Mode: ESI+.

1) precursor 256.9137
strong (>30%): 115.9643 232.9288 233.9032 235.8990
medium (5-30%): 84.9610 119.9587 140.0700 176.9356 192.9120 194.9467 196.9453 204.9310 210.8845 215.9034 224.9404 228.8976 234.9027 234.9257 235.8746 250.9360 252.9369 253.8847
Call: Reads as inorganic or metal-containing ion. Confidence 0.80. It comes off at 7.8 min.

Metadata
Listed for the study as a whole: Homo sapiens, environmental samples
MS platform: Orbitrap (Q-Exactive)
Preparation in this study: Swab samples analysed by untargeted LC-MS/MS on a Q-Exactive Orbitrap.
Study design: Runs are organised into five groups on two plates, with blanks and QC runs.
Sample: material: swab
